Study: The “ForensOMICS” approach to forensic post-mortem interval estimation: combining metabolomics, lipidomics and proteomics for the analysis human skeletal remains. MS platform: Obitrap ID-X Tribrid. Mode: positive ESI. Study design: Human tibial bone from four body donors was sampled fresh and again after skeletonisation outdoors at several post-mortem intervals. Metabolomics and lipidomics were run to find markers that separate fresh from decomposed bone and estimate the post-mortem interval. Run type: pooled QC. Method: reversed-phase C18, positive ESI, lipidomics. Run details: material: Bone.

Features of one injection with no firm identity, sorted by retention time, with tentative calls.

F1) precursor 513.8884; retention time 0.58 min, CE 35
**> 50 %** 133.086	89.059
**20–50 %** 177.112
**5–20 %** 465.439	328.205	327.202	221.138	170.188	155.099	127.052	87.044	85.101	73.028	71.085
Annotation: Low-mass fragments fit 89.059 C4H9O2+, 87.044 C4H7O2+, 85.101 C6H13+, 73.028 C3H5O2+, 71.085 C5H11+. The spectrum may be mixed.

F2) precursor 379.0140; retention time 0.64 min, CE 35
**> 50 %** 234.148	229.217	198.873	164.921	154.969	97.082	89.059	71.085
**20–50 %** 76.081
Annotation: Likely inorganic or metal-containing ion. A better scan would help confirm this. Confidence 0.78.

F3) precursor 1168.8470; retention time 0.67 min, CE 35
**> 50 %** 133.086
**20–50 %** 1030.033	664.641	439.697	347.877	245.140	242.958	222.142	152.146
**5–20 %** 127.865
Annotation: Best ion formula, uncertain: C58H122NO21+. A better scan would help confirm this.

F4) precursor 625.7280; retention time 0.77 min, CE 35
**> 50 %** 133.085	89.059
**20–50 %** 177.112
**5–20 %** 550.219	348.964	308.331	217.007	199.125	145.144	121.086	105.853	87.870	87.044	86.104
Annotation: Low-mass fragments fit 145.144 C6H17N4+, 89.059 C4H9O2+, 87.044 C4H7O2+.

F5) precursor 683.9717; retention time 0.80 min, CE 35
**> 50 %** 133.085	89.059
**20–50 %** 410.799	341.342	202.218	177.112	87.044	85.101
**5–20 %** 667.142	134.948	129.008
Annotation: Low-mass fragments fit 89.059 C4H9O2+, 87.044 C4H7O2+, 85.101 C6H13+.

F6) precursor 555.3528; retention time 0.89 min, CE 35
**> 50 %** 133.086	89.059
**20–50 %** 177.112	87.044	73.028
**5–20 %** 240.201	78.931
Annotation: Candidate ion formulas, none certain: C30H51O9+ (score 0.76, explains 81%). Under C30H51O9+: peaks explained: 89.059 C4H9O2+, 87.044 C4H7O2+, 73.028 C3H5O2+. The spectrum may be mixed.

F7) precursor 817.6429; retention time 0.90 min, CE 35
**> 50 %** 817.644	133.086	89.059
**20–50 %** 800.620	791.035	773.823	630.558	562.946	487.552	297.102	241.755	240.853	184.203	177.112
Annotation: Best ion formula, uncertain: C42H90NO13+. The selected precursor is its M+1 isotope peak.

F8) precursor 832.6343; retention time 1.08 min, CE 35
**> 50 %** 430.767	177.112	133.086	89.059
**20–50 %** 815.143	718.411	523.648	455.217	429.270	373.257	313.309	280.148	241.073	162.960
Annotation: Low-mass fragments fit 89.059 C4H9O2+.

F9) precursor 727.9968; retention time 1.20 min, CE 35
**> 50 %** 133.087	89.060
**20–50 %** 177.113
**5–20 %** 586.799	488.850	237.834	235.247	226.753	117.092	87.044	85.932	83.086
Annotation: Low-mass fragments fit 89.060 C4H9O2+, 87.044 C4H7O2+, 83.086 C6H11+. The spectrum may be mixed.

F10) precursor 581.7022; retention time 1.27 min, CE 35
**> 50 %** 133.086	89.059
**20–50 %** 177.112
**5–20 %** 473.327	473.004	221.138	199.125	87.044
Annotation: Low-mass fragments fit 89.059 C4H9O2+, 87.044 C4H7O2+.

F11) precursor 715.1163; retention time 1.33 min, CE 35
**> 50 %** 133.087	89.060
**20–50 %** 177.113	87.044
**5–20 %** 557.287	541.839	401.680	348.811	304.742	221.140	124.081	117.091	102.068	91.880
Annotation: Low-mass fragments fit 117.091 C6H13O2+, 89.060 C4H9O2+, 87.044 C4H7O2+.

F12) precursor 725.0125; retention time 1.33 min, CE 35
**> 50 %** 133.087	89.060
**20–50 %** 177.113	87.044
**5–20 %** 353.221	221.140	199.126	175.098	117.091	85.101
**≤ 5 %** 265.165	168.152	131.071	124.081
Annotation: Low-mass fragments fit 89.060 C4H9O2+, 87.044 C4H7O2+, 85.101 C6H13+.

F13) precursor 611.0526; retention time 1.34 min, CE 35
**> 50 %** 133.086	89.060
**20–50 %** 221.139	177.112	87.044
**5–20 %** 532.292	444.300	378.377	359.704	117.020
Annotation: Low-mass fragments fit 89.060 C4H9O2+, 87.044 C4H7O2+.

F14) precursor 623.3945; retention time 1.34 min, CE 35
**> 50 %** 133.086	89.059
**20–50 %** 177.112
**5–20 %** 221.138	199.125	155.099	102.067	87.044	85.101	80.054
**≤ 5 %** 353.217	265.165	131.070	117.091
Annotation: Low-mass fragments fit 89.059 C4H9O2+, 87.044 C4H7O2+, 85.101 C6H13+.

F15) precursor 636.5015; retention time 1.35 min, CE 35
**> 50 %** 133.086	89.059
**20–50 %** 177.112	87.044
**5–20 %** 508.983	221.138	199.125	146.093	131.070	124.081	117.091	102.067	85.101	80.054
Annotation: Low-mass fragments fit 131.070 C6H11O3+, 117.091 C6H13O2+, 89.059 C4H9O2+, 87.044 C4H7O2+, 85.101 C6H13+. Candidate ion formulas, none certain: C34H70NO9+ (score 0.11, explains 72%). The spectrum may be mixed.
